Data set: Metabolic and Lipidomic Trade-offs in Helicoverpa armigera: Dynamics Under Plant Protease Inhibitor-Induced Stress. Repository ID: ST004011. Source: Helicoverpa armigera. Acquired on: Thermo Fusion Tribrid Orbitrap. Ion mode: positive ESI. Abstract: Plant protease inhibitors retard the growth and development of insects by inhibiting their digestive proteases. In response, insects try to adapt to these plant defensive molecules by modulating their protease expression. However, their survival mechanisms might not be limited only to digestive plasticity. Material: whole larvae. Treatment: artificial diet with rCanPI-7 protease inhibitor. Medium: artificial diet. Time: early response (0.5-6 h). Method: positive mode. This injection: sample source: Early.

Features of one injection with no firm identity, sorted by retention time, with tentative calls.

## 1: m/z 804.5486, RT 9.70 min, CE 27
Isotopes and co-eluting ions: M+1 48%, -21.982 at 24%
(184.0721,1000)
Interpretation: Lipid PC 38:7 (C46H78NO8P, [M+H]+); chains and positions are not fixed. This scan alone may not settle the call. Estimated probability 0.91.
Peaks: 184.0721 = C5H15NO4P+

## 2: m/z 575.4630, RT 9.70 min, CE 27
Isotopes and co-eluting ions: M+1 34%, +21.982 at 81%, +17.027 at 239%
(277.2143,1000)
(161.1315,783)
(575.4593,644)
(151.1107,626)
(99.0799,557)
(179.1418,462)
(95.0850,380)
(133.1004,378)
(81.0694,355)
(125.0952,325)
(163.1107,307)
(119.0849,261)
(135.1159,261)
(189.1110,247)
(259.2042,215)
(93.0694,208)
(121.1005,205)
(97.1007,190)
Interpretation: Ion formula probably C36H63O5+. Another ion of the same compound would help confirm this. Estimated probability 0.55.
Peaks: 575.4593 = C36H63O5+ (precursor) | 277.2143 = C18H29O2+ | 259.2042 = C18H27O+ | 189.1110 = C9H17O4+ | 179.1418 = C12H19O+ | 163.1107 = C11H15O+ | 161.1315 = C12H17+ | 151.1107 = C10H15O+ | 135.1159 = C10H15+ | 133.1004 = C10H13+ | 125.0952 = C8H13O+ | 121.1005 = C9H13+ | 119.0849 = C9H11+ | 99.0799 = C6H11O+ | 97.1007 = C7H13+ | 95.0850 = C7H11+ | 93.0694 = C7H9+ | 81.0694 = C6H9+

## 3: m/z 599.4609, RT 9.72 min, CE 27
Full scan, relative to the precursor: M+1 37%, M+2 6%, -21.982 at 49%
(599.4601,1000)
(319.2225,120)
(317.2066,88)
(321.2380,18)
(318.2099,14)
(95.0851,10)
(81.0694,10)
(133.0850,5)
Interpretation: Ion formula probably C36H64NaO5+. Another ion of the same compound would help confirm this. Estimated probability 0.85.
Peaks: 599.4601 = C36H64NaO5+ (precursor) | 321.2380 = C18H34NaO3+ | 317.2066 = C18H30NaO3+ | 95.0851 = C7H11+ | 81.0694 = C6H9+

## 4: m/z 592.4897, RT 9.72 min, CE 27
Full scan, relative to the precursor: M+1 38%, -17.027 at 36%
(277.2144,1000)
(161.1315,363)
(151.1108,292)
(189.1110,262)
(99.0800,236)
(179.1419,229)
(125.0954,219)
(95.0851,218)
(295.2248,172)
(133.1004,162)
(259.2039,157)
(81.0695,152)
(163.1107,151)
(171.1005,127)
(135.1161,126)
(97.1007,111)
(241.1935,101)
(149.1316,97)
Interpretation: Ion formula probably C36H66NO5+. Estimated probability 0.69.
Peaks: 295.2248 = C18H31O3+ | 277.2144 = C18H29O2+ | 259.2039 = C18H27O+ | 241.1935 = C18H25+ | 189.1110 = C9H17O4+ | 179.1419 = C12H19O+ | 171.1005 = C9H15O3+ | 163.1107 = C11H15O+ | 161.1315 = C12H17+ | 151.1108 = C10H15O+ | 149.1316 = C11H17+ | 135.1161 = C10H15+ | 133.1004 = C10H13+ | 125.0954 = C8H13O+ | 99.0800 = C6H11O+ | 97.1007 = C7H13+ | 95.0851 = C7H11+ | 81.0695 = C6H9+

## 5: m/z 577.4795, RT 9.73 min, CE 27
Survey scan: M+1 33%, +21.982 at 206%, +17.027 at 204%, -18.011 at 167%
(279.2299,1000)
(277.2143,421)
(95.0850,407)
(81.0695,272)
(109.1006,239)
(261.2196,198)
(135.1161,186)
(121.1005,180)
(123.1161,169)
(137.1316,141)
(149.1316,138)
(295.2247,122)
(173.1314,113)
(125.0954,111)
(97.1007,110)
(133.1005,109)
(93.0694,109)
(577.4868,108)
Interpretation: Ion formula probably C36H65O5+. Estimated probability 0.88.
Peaks: 295.2247 = C18H31O3+ | 279.2299 = C18H31O2+ | 277.2143 = C18H29O2+ | 261.2196 = C18H29O+ | 173.1314 = C13H17+ | 149.1316 = C11H17+ | 137.1316 = C10H17+ | 135.1161 = C10H15+ | 133.1005 = C10H13+ | 125.0954 = C8H13O+ | 123.1161 = C9H15+ | 121.1005 = C9H13+ | 109.1006 = C8H13+ | 97.1007 = C7H13+ | 95.0850 = C7H11+ | 93.0694 = C7H9+ | 81.0695 = C6H9+

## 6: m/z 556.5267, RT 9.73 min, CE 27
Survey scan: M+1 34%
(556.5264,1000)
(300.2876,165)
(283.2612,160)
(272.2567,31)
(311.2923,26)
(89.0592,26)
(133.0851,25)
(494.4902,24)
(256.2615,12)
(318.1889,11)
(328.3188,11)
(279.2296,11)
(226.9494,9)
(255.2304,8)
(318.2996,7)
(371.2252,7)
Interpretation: Ion formula probably C34H70NO4+. Class: Fatty Acyls. Estimated probability 0.73.
Peaks: 556.5264 = C34H70NO4+ (precursor) | 494.4902 = C32H64NO2+ (C2H6O2 lost) | 328.3188 = C20H42NO2+ | 318.2996 = C18H40NO3+ | 311.2923 = C20H39O2+ | 300.2876 = C18H38NO2+ | 283.2612 = C18H35O2+ | 279.2296 = C18H31O2+ | 272.2567 = C16H34NO2+ | 256.2615 = C16H34NO+ | 255.2304 = C16H31O2+

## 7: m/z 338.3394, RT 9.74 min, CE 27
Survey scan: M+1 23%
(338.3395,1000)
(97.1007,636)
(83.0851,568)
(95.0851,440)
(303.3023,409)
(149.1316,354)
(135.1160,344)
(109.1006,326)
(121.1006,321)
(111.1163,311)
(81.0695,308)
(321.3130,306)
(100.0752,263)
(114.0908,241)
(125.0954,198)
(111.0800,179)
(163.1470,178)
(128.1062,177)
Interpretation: C22H44NO+; most likely C22H43NO as [M+H]+. No structure assigned. Class: Fatty Acyls. Estimated probability 0.98.
Peaks: 338.3395 = C22H44NO+ (precursor) | 321.3130 = C22H41O+ (NH3 lost) | 303.3023 = C22H39+ (H2O + NH3 lost) | 163.1470 = C12H19+ (C10H25NO lost) | 149.1316 = C11H17+ (C11H27NO lost) | 135.1160 = C10H15+ | 128.1062 = C7H14NO+ | 125.0954 = C8H13O+ | 121.1006 = C9H13+ | 114.0908 = C6H12NO+ | 111.1163 = C8H15+ | 111.0800 = C7H11O+ | 109.1006 = C8H13+ | 100.0752 = C5H10NO+ | 97.1007 = C7H13+ | 95.0851 = C7H11+ | 83.0851 = C6H11+ | 81.0695 = C6H9+

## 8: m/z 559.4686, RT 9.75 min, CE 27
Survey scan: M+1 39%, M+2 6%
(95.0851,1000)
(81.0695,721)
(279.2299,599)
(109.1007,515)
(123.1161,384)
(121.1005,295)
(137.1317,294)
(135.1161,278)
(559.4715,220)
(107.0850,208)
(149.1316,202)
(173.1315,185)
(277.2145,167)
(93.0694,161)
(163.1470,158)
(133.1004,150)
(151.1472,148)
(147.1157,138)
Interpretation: Ion formula probably C36H63O4+. Estimated probability 0.82.
Peaks: 559.4715 = C36H63O4+ (precursor) | 279.2299 = C18H31O2+ | 277.2145 = C18H29O2+ | 173.1315 = C13H17+ | 163.1470 = C12H19+ | 151.1472 = C11H19+ | 149.1316 = C11H17+ | 147.1157 = C11H15+ | 137.1317 = C10H17+ | 135.1161 = C10H15+ | 133.1004 = C10H13+ | 123.1161 = C9H15+ | 121.1005 = C9H13+ | 109.1007 = C8H13+ | 107.0850 = C8H11+ | 95.0851 = C7H11+ | 93.0694 = C7H9+ | 81.0695 = C6H9+

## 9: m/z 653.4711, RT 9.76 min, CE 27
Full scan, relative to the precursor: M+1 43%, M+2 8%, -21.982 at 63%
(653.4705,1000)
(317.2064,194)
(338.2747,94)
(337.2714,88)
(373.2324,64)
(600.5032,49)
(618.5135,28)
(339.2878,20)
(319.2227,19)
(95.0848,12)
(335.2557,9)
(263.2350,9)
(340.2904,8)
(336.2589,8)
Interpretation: Ion formula probably C39H66NaO6+.
Peaks: 653.4705 = C39H66NaO6+ (precursor) | 317.2064 = C18H30NaO3+ | 95.0848 = C7H11+

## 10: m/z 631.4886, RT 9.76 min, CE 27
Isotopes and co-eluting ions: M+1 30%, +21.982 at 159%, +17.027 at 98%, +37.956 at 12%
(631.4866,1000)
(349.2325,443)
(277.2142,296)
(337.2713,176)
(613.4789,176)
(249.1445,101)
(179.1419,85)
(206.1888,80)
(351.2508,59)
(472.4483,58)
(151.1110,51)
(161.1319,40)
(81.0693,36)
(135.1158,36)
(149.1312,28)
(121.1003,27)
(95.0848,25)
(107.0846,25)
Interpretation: Ion formula probably C39H67O6+.
Peaks: 631.4866 = C39H67O6+ (precursor) | 613.4789 = C39H65O5+ (H2O lost) | 351.2508 = C21H35O4+ | 349.2325 = C21H33O4+ | 337.2713 = C21H37O3+ | 277.2142 = C18H29O2+ | 179.1419 = C12H19O+ | 161.1319 = C12H17+ | 151.1110 = C10H15O+ | 149.1312 = C11H17+ | 135.1158 = C10H15+ | 121.1003 = C9H13+ | 107.0846 = C8H11+ | 95.0848 = C7H11+ | 81.0693 = C6H9+

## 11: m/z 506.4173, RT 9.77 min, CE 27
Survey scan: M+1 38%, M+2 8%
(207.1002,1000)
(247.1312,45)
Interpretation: C31H56NO4+; most likely C31H52O4 as [M+NH4]+. No structure assigned. Class: Prenol lipids. This scan alone may not settle the call. Estimated probability 0.91.
Peaks: 247.1312 = C15H19O3+ | 207.1002 = C12H15O3+
Structure candidates for C31H52O4 [M+NH4]+, most likely first: CC(=O)Oc1c(C)c(C)c2c(c1C)CCC(C)(CC(O)CC(C)CCCC(C)CCCC(C)C)O2 (in silico) 14% | other 86%

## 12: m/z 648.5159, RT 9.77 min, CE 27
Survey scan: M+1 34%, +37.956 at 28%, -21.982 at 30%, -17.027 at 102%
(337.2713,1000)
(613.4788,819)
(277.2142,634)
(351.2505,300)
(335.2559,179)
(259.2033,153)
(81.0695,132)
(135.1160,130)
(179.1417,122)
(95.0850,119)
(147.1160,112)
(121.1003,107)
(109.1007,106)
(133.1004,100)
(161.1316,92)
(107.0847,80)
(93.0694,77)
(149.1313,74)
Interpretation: Ion formula probably C39H70NO6+.
Peaks: 613.4788 = C39H65O5+ (H2O + NH3 lost) | 351.2505 = C21H35O4+ | 337.2713 = C21H37O3+ | 335.2559 = C21H35O3+ | 277.2142 = C18H29O2+ | 259.2033 = C18H27O+ | 179.1417 = C12H19O+ | 161.1316 = C12H17+ | 149.1313 = C11H17+ | 147.1160 = C11H15+ | 135.1160 = C10H15+ | 133.1004 = C10H13+ | 121.1003 = C9H13+ | 109.1007 = C8H13+ | 107.0847 = C8H11+ | 95.0850 = C7H11+ | 93.0694 = C7H9+ | 81.0695 = C6H9+

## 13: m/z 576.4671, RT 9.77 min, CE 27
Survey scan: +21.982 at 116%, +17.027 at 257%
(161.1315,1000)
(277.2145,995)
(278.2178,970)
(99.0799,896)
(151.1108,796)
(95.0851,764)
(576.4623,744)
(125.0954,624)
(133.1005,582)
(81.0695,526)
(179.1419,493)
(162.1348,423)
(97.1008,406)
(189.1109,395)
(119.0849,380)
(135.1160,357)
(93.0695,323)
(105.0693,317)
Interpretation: By mass alone: 161.1315 C12H17+, 135.1160 C10H15+, 133.1005 C10H13+, 119.0849 C9H11+, 105.0693 C8H9+, 97.1008 C7H13+, 95.0851 C7H11+, 93.0695 C7H9+, 81.0695 C6H9+.

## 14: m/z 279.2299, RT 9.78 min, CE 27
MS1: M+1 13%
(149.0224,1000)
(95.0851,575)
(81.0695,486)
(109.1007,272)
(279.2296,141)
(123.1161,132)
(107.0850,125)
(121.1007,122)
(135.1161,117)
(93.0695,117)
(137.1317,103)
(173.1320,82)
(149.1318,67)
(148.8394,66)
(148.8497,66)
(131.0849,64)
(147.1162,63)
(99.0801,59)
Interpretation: The ion is C18H31O2+. Class: Fatty Acyls. Possibly formed in the source. Estimated probability 1.00.
Peaks: 279.2296 = C18H31O2+ (precursor) | 149.1318 = C11H17+ (C7H14O2 lost) | 147.1162 = C11H15+ (C7H16O2 lost) | 137.1317 = C10H17+ (C8H14O2 lost) | 135.1161 = C10H15+ (C8H16O2 lost) | 131.0849 = C10H11+ (C8H20O2 lost) | 123.1161 = C9H15+ (C9H16O2 lost) | 121.1007 = C9H13+ (C9H18O2 lost) | 109.1007 = C8H13+ (C10H18O2 lost) | 107.0850 = C8H11+ (C10H20O2 lost) | 99.0801 = C6H11O+ (C12H20O lost) | 95.0851 = C7H11+ (C11H20O2 lost) | 93.0695 = C7H9+ (C11H22O2 lost) | 81.0695 = C6H9+ (C12H22O2 lost)

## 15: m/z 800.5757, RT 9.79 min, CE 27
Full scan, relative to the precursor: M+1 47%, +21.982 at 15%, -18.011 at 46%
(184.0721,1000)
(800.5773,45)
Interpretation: Probably PC 36:3;O, C44H82NO9P, as [M+H]+. Estimated probability 0.72.
Peaks: 800.5773 = C44H83NO9P+ (precursor) | 184.0721 = C5H15NO4P+

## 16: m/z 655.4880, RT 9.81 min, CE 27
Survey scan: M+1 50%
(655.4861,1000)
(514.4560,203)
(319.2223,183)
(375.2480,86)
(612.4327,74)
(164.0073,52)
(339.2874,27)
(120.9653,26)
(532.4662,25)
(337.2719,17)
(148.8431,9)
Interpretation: Ion formula probably C39H68NaO6+.
Peaks: 655.4861 = C39H68NaO6+ (precursor) | 319.2223 = C18H32NaO3+

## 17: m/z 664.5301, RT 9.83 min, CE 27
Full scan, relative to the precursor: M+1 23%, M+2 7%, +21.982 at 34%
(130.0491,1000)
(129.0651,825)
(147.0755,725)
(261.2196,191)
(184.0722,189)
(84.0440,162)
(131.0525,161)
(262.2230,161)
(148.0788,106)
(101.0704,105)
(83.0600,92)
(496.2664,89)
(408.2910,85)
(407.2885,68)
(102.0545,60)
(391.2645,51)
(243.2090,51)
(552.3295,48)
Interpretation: C39H71N2O6+; most likely C39H70N2O6 as [M+H]+. No structure assigned. Class: Carboxylic acids and derivatives. What was isolated is the M+1 isotope of that ion. Estimated probability 0.86.

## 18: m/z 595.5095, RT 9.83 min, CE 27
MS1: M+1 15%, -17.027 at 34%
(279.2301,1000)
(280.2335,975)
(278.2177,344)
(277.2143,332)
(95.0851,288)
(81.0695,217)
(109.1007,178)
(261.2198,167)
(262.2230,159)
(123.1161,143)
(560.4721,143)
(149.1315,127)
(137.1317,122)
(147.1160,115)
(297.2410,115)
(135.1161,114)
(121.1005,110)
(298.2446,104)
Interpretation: C36H68NO5+; most likely C36H64O5 as [M+NH4]+. No structure assigned. What was isolated is the M+1 isotope of that ion. Estimated probability 0.79.

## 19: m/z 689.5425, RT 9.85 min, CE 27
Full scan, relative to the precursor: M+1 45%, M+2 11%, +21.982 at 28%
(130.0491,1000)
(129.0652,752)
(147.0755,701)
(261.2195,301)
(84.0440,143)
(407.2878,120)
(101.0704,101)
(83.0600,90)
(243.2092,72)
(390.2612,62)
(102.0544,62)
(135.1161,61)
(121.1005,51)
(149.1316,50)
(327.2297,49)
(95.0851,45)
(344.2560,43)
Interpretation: C41H73N2O6+; most likely C41H72N2O6 as [M+H]+. No structure assigned. Class: Carboxylic acids and derivatives. Estimated probability 0.89.
Peaks: 407.2878 = C23H39N2O4+ | 390.2612 = C23H36NO4+ | 344.2560 = C22H34NO2+ | 327.2297 = C22H31O2+ | 261.2195 = C18H29O+ | 243.2092 = C18H27+ | 149.1316 = C11H17+ | 147.0755 = C5H11N2O3+ | 135.1161 = C10H15+ | 130.0491 = C5H8NO3+ | 129.0652 = C5H9N2O2+ | 121.1005 = C9H13+ | 102.0544 = C4H8NO2+ | 101.0704 = C4H9N2O+ | 95.0851 = C7H11+ | 84.0440 = C4H6NO+ | 83.0600 = C4H7N2+
Structure candidates for C41H72N2O6 [M+H]+, most likely first: CCCCCCCCC=CCCCCCCCC(=O)OC(C)CCCC=CCC=CCCCCCCCC(=O)NC(CCC(N)=O)C(=O)O (in silico) 7% | CCCCCC=CCC=CC(CCCCCCC(=O)NC(CCC(N)=O)C(=O)O)OC(=O)CCCCCCCC=CCCCCCCCC (in silico) 5% | other 88%

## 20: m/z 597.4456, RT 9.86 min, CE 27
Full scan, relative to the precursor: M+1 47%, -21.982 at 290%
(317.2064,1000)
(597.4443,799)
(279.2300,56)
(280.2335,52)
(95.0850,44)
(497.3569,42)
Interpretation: Ranked ion formulas (unconfirmed): C36H62NaO5+ (100% of fragment height).

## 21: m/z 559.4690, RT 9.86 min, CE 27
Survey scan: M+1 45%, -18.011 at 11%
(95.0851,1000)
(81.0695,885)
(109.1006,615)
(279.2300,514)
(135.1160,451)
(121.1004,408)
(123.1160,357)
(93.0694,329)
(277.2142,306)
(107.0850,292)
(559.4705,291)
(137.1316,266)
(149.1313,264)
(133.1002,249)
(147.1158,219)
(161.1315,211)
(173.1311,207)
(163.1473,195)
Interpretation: Ion formula probably C36H63O4+. Estimated probability 0.82.
Peaks: 559.4705 = C36H63O4+ (precursor) | 279.2300 = C18H31O2+ | 277.2142 = C18H29O2+ | 173.1311 = C13H17+ | 163.1473 = C12H19+ | 161.1315 = C12H17+ | 149.1313 = C11H17+ | 147.1158 = C11H15+ | 137.1316 = C10H17+ | 135.1160 = C10H15+ | 133.1002 = C10H13+ | 123.1160 = C9H15+ | 121.1004 = C9H13+ | 109.1006 = C8H13+ | 107.0850 = C8H11+ | 95.0851 = C7H11+ | 93.0694 = C7H9+ | 81.0695 = C6H9+

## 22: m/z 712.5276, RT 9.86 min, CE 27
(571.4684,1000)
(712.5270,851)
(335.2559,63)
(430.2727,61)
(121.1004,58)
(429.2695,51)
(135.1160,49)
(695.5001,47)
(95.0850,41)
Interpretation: Ion formula probably C41H72N2NaO6+. What was isolated is the M+1 isotope of that ion. Estimated probability 0.64. The spectrum may be mixed.

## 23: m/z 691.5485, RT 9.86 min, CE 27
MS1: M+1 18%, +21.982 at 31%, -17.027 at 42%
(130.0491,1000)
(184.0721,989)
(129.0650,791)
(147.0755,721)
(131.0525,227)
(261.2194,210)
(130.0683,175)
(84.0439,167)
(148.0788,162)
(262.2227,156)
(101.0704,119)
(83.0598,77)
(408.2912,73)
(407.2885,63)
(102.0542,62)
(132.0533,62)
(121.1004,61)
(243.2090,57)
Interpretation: By mass alone: 130.0491 C5H8NO3+, 121.1004 C9H13+, 102.0542 C4H8NO2+, 101.0704 C4H9N2O+, 84.0439 C4H6NO+, 83.0598 C4H7N2+.

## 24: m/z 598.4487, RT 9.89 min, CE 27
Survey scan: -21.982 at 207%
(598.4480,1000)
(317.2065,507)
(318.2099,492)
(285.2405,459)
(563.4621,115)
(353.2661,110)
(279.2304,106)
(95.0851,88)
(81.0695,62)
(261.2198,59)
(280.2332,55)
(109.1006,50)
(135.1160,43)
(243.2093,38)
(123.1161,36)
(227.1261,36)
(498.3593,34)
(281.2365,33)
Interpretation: By mass alone: 135.1160 C10H15+, 123.1161 C9H15+, 109.1006 C8H13+, 95.0851 C7H11+, 81.0695 C6H9+.

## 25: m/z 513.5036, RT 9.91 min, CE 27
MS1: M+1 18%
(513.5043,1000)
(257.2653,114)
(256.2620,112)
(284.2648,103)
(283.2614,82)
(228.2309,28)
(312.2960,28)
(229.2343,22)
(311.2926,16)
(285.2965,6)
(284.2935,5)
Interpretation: The ion is C32H66NO3+. What was isolated is the M+1 isotope of that ion.
